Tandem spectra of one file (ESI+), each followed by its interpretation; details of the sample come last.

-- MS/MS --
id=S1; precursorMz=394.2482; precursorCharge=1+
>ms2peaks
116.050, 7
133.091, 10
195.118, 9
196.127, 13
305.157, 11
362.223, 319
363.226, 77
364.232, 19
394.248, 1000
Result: Tentative composition C24H32N3O2+. It comes off at 161 s.
Peak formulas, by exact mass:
  362.223 C23H28N3O+ (CH4O lost)
  394.248 C24H32N3O2+ (precursor)

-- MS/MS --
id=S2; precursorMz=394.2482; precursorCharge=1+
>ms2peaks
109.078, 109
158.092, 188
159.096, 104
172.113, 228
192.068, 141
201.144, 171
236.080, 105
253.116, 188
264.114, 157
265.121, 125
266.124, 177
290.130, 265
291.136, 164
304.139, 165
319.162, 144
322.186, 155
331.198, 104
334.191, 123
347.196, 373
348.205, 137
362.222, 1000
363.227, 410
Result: Precursor loses CH4O to 362.222, C2H6O to 348.205. No formula scored well. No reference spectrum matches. It comes off at 162 s.

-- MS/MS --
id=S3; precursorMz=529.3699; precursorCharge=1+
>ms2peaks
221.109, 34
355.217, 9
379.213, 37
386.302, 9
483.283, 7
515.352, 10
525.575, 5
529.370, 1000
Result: Tentative composition C29H53O8+. This ion alone may not settle the call. It comes off at 162 s.

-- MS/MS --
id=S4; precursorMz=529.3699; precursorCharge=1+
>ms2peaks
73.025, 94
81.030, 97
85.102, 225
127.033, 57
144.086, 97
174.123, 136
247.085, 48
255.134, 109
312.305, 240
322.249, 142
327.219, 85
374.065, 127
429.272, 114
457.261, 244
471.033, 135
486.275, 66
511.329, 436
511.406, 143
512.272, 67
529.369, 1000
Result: Tentative composition C29H53O8+. This ion alone may not settle the call. It comes off at 162 s.

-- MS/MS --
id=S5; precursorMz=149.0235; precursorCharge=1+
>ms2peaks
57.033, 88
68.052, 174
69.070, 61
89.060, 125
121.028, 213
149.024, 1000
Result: Tentative composition C8H5O3+. It comes off at 165 s.

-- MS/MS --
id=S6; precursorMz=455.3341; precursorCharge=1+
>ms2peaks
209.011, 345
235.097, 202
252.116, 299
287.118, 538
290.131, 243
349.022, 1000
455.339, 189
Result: Tentative composition C24H48NaO6+. This scan alone may not settle the call. Some main peaks are unassigned, so the spectrum may be mixed. It comes off at 170 s.

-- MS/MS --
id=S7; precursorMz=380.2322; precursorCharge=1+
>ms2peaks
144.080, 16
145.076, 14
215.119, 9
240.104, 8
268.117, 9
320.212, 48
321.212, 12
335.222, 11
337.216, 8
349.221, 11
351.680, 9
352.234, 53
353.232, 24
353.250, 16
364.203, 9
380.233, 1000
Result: Ion C23H30N3O2+, likely [M+H]+ of C23H29N3O2; structure open. This scan alone may not settle the call. It comes off at 174 s.
Peak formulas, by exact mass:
  144.080 C10H10N+
  145.076 C9H9N2+
  320.212 C21H26N3+ (C2H4O2 lost)
  352.234 C22H30N3O+ (CO lost)
  364.203 C22H26N3O2+ (CH4 lost)
  380.233 C23H30N3O2+ (precursor)

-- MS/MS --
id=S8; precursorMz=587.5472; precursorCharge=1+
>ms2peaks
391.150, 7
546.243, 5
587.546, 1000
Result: Tentative composition C36H72N2NaO2+. This ion alone may not settle the call. It comes off at 176 s.

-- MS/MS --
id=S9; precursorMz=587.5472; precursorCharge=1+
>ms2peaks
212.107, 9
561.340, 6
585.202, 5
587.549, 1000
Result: Tentative composition C36H72N2NaO2+. This ion alone may not settle the call. It comes off at 177 s.

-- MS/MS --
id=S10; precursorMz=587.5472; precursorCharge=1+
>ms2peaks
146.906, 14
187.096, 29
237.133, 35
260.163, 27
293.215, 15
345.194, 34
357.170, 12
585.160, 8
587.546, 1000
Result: Tentative composition C36H72N2NaO2+. This ion alone may not settle the call. It comes off at 177 s.

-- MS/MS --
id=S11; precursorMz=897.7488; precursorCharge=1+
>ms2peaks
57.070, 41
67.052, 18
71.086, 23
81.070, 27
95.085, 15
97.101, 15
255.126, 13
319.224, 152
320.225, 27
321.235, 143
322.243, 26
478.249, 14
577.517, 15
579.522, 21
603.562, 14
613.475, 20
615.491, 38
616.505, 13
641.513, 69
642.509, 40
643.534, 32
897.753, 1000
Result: Tentative composition C55H102NaO7+. The call may need more than this one scan. It comes off at 177 s.
Peak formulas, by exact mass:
  57.070 C4H9+
  71.086 C5H11+
  81.070 C6H9+
  95.085 C7H11+
  97.101 C7H13+
  603.562 C38H76NaO3+
  613.475 C37H66NaO5+
  641.513 C39H70NaO5+
  643.534 C41H71O5+
  897.753 C55H102NaO7+ (precursor)

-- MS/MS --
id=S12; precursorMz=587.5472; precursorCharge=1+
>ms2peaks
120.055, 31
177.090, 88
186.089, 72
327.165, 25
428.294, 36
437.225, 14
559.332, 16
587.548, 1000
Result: Tentative composition C36H72N2NaO2+. This ion alone may not settle the call. It comes off at 178 s.

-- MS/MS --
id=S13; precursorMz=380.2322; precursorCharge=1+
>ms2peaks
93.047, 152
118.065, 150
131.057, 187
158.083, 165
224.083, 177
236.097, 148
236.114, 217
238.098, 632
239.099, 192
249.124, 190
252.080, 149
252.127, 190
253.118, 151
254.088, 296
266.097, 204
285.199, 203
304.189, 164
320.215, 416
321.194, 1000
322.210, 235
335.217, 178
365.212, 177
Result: Tentative composition C23H30N3O2+. This scan alone may not settle the call. It comes off at 180 s.

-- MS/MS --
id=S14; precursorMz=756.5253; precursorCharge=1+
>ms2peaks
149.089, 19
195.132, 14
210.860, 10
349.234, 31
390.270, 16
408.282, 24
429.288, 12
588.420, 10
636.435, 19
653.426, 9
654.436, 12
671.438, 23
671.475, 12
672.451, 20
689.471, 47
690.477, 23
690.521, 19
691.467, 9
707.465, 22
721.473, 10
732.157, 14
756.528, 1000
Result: Tentative composition C41H74NO11+. This scan alone may not settle the call. It comes off at 185 s.
Peak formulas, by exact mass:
  349.234 C21H33O4+
  653.426 C36H61O10+ (C5H13NO lost)
  654.436 C39H60NO7+ (C2H14O4 lost)
  671.438 C36H63O11+ (C5H11N lost)
  671.475 C37H67O10+ (C4H7NO lost)
  672.451 C39H62NO8+ (C2H12O3 lost)
  707.465 C40H67O10+ (CH7NO lost)
  756.528 C41H74NO11+ (precursor)

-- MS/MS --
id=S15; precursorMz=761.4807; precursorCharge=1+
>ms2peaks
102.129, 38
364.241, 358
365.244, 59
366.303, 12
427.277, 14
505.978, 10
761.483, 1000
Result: Tentative composition C41H70NaO11+. This ion alone may not settle the call. It comes off at 186 s.

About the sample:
Organism: Antarctic bacteria
Acquired on: Agilent QTOF
Treatment: sodium nitroprusside (SNP)
Medium: CGA
Dataset: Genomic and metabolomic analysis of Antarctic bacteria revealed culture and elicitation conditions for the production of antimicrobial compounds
